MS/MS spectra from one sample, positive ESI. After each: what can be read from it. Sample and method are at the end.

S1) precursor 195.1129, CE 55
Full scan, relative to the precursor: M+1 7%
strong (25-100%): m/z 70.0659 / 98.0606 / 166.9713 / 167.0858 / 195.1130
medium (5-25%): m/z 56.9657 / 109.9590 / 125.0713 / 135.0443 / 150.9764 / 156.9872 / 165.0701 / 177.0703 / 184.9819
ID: Tentative composition C10H15N2O2+. Estimated probability 0.85. RT = 2.3 min.
Fragment ions: 70.0659 = C4H8N+; 98.0606 = C5H8NO+ (loss of C5H7NO); 125.0713 = C6H9N2O+ (loss of C4H6O); 135.0443 = C8H7O2+ (loss of C2H8N2); 195.1130 = precursor

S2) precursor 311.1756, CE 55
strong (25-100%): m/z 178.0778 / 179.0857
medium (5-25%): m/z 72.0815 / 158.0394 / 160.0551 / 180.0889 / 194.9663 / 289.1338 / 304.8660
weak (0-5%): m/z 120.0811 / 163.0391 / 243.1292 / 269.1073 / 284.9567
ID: Tentatively NCCCCNC(=O)OCC1c2ccccc2-c2ccccc21 (C19H22N2O2, [M+H]+). A better scan would help confirm this. Estimated probability 0.59. RT = 2.4 min.
Possible structures for C19H22N2O2 [M+H]+ (probability): NCCCCNC(=O)OCC1c2ccccc2-c2ccccc21 (59%); something else (41%)
Fragment ions: 72.0815 = C4H10N+; 178.0778 = C14H10+•; 179.0857 = C14H11+

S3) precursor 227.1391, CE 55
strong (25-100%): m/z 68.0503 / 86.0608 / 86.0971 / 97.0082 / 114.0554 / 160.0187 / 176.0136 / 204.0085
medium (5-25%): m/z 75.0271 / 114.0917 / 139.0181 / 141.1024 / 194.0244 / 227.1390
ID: C11H19N2O3+; most likely C11H18N2O3 as [M+H]+. No structure assigned. Much of the strong signal is not assigned to this ion. The spectrum may be mixed. RT = 2.4 min

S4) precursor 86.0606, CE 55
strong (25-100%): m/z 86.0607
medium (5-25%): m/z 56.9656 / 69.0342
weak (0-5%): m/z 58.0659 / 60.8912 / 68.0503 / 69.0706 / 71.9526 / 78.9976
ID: C4H8NO+; most likely C4H7NO as [M+H]+. No structure assigned. RT = 2.6 min

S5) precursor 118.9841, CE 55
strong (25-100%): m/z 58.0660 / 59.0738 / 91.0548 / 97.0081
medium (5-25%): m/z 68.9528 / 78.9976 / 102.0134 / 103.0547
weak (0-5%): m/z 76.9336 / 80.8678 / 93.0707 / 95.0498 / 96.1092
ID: No annotation. RT = 2.7 min

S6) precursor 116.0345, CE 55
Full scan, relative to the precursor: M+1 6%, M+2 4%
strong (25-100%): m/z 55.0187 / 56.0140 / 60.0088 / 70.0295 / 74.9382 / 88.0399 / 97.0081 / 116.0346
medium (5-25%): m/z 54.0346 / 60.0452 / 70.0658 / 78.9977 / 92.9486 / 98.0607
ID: C4H6NO3+; most likely C4H5NO3 as [M+H]+. No structure assigned. Estimated probability 0.83. RT = 2.7 min.
Possible structures for C4H5NO3 [M+H]+ (probability): N-Hydroxysuccinimide, O=C1CCC(=O)N1O (27%); something else (73%)
Fragment ions: 54.0346 = C3H4N+ (loss of CH2O3); 55.0187 = C3H3O+ (loss of CH3NO2); 56.0140 = C2H2NO+ (loss of C2H4O2); 60.0088 = CH2NO2+ (loss of C3H4O); 60.0452 = C2H6NO+ (loss of C2O2); 70.0295 = C3H4NO+ (loss of CH2O2); 88.0399 = C3H6NO2+ (loss of CO); 116.0346 = precursor

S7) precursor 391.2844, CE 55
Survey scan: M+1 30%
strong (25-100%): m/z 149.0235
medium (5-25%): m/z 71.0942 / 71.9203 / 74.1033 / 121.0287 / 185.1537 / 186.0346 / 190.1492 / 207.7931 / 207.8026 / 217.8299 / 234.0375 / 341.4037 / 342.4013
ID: [M+H]+ of C24H38O4; a weak lead is Dioctyl Phthalate, CCCCCCCCOC(=O)c1ccccc1C(=O)OCCCCCCCC or something close to it. Likely class: Benzene and substituted derivatives. Estimated probability 0.60. RT = 2.7 min.
Possible structures for C24H38O4 [M+H]+ (probability): Di-n-2-propylpentylphthalate, CCCC(CCC)COC(=O)c1ccccc1C(=O)OCC(CCC)CCC (8%); Dioctyl Phthalate, CCCCCCCCOC(=O)c1ccccc1C(=O)OCCCCCCCC (7%); 2-O-octan-3-yl 1-O-octyl benzene-1,2-dicarboxylate, CCCCCCCCOC(=O)c1ccccc1C(=O)OC(CC)CCCCC (5%); something else (80%)
Fragment ions: 121.0287 = C7H5O2+; 149.0235 = C8H5O3+; 185.1537 = C11H21O2+

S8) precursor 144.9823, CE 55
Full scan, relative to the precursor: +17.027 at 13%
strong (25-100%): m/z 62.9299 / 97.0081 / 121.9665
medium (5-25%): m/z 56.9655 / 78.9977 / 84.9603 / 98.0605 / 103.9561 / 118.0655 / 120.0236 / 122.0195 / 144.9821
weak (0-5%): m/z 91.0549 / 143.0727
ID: Likely inorganic or metal-containing ion. Estimated probability 0.80. RT = 2.7 min

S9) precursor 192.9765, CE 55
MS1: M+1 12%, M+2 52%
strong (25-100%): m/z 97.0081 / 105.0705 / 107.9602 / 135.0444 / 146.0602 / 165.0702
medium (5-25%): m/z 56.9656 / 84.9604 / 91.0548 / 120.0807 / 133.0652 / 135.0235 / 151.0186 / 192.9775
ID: No confident match or formula. RT = 2.8 min

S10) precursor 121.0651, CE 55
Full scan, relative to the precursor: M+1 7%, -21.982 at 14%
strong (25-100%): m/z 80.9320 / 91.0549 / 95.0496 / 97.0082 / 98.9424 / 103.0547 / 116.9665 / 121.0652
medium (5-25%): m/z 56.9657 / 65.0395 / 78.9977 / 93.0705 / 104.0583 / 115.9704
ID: Ion formula C8H9O+; adduct and structure open. RT = 2.8 min

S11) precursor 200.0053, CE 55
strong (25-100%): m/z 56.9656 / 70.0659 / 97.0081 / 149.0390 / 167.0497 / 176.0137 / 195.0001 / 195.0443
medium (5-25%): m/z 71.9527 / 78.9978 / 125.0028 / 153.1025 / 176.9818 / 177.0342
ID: Unassigned. The spectrum may be mixed. RT = 2.9 min

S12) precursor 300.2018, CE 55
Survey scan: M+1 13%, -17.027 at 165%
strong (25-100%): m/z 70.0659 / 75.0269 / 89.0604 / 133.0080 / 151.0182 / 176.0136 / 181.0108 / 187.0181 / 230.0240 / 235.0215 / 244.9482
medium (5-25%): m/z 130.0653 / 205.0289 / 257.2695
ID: Low-mass fragments fit 89.0604 C4H9O2+. Often a marker: 89.0604 (polyethylene glycol unit); isomers are possible. RT = 3.0 min

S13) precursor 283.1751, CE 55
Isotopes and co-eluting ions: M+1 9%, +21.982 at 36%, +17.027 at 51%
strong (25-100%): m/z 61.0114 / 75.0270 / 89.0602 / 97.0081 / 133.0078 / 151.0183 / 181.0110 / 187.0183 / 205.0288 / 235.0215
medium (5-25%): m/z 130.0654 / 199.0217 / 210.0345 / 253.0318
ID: Low-mass fragments fit 89.0602 C4H9O2+. Often a marker: 89.0602 (polyethylene glycol unit); isomers are possible. RT = 3.1 min

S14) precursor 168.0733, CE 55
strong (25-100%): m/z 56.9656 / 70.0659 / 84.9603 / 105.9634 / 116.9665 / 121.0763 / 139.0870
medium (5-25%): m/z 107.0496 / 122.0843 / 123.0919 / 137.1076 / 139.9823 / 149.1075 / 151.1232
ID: Low-mass fragments fit 123.0919 C7H11N2+, 121.0763 C7H9N2+. The spectrum may be mixed. RT = 3.3 min

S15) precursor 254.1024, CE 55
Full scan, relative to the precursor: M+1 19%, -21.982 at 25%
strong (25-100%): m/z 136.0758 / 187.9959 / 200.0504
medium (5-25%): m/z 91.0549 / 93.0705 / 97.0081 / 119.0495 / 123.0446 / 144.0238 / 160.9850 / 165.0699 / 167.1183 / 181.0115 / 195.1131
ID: Tentative formulas, best first: C12H16NO5+ (39% of fragment height). Assuming C12H16NO5+: assigned ions: 136.0758 C8H10NO+, 123.0446 C7H7O2+, 119.0495 C8H7O+, 93.0705 C7H9+, 91.0549 C7H7+. RT = 3.3 min

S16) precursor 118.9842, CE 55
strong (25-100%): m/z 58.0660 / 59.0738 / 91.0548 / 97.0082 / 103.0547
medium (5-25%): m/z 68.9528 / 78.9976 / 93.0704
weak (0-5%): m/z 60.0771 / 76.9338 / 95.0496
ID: No annotation. RT = 3.3 min

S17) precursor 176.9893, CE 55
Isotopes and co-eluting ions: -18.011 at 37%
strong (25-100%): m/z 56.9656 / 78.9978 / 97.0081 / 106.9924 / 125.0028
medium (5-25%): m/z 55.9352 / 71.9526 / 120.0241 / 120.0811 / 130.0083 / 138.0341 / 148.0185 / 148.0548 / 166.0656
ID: Unknown. RT = 3.3 min

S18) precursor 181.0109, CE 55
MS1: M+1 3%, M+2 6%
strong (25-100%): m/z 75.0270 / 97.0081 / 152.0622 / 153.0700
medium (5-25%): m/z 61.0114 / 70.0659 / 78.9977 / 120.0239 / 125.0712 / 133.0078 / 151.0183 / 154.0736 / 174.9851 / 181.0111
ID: Mass differences fit CH4S to 133.0078. RT = 3.4 min

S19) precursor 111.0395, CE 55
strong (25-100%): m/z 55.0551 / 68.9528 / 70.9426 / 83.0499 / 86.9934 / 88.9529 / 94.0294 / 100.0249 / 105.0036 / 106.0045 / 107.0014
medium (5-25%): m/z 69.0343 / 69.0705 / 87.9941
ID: Unassigned. RT = 3.4 min

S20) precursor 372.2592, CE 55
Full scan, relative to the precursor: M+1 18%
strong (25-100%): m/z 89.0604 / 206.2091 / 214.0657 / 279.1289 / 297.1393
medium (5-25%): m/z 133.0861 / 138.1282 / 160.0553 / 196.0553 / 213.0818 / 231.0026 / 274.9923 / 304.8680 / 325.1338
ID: Low-mass fragments fit 138.1282 C9H16N+, 133.0861 C6H13O3+, 89.0604 C4H9O2+. Often a marker: 133.0861 (polyethylene glycol unit), 89.0604 (polyethylene glycol unit); isomers are possible. RT = 3.5 min

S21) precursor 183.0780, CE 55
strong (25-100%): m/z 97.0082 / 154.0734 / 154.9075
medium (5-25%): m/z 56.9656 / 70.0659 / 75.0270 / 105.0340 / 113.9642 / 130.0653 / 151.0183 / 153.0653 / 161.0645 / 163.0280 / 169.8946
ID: Low-mass fragments fit 130.0653 C9H8N+, 70.0659 C4H8N+. The spectrum may be mixed. RT = 3.6 min

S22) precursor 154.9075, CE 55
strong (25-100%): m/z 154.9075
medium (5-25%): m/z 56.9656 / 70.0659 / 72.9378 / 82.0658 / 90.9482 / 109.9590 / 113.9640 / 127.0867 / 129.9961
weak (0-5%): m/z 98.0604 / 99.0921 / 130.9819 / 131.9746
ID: Unknown. The spectrum may be mixed. RT = 3.6 min

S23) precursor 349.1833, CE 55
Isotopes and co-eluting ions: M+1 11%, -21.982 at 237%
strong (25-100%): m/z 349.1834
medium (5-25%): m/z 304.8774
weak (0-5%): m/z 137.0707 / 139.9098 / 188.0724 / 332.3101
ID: Ion formula C14H30NaO8+; adduct and structure open. This ion alone may not settle the call. RT = 3.6 min

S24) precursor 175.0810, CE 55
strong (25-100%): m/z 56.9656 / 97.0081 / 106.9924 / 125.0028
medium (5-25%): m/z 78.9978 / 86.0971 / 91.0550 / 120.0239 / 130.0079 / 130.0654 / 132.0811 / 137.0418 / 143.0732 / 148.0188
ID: Not annotated. The spectrum may be mixed. RT = 3.7 min

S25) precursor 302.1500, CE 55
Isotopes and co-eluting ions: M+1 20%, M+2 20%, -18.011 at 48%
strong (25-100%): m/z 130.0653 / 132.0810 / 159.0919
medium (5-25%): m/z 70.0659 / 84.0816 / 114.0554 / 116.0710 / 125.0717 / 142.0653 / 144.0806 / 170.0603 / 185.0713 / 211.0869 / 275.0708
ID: [M+H]+ of C16H19N3O3; a weak lead is trp-pro, NC(Cc1c[nH]c2ccccc12)C(=O)N1CCCC1C(=O)O or something close to it. Likely class: Carboxylic acids and derivatives. Estimated probability 0.60. RT = 3.7 min.
Possible structures for C16H19N3O3 [M+H]+ (probability): trp-pro, NC(Cc1c[nH]c2ccccc12)C(=O)N1CCCC1C(=O)O (60%); something else (40%)
Fragment ions: 70.0659 = C4H8N+; 84.0816 = C5H10N+; 114.0554 = C5H8NO2+; 116.0710 = C5H10NO2+; 125.0717 = C6H9N2O+; 130.0653 = C9H8N+; 132.0810 = C9H10N+; 142.0653 = C10H8N+; 144.0806 = C10H10N+; 159.0919 = C10H11N2+; 170.0603 = C11H8NO+; 185.0713 = C11H9N2O+; 211.0869 = C13H11N2O+ (loss of C3H9NO2)

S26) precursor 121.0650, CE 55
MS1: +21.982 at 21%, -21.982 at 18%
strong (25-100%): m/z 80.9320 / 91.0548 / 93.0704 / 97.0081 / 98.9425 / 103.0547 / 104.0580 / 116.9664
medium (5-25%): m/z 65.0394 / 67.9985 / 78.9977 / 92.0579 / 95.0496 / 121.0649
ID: Ion formula C8H9O+; adduct and structure open. RT = 3.8 min

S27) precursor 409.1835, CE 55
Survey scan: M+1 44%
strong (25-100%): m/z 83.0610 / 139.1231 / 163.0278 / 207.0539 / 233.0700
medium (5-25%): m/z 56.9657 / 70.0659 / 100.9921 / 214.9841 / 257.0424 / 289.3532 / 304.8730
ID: Low-mass fragments fit 139.1231 C8H15N2+, 83.0610 C4H7N2+. RT = 3.9 min

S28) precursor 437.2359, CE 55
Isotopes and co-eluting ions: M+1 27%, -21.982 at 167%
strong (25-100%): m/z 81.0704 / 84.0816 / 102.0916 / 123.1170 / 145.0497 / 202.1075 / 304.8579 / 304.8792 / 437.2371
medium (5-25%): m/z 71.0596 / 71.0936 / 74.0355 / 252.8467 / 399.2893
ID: Low-mass fragments fit 123.1170 C9H15+, 102.0916 C5H12NO+, 81.0704 C6H9+. RT = 4.0 min

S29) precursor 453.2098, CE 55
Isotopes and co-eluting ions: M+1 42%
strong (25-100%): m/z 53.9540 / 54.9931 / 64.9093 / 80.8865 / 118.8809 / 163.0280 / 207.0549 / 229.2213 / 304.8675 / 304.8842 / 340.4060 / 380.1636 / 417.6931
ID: Ion formula C18H38KO10+; adduct and structure open. This ion alone may not settle the call. Much of the strong signal is not assigned to this ion. RT = 4.1 min

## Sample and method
Source: Bacteroides thetaiotaomicron
Instrument: Thermo Q-Exactive HF
This injection: time: 24 h; treatment: 13C-labelled inulin tracer; material: microbial cells; strain: ATCC 29148; method: Fmoc-derivatization-LC-HRMS; sample source: Bacteroides thetaiotaomicron cells
Study: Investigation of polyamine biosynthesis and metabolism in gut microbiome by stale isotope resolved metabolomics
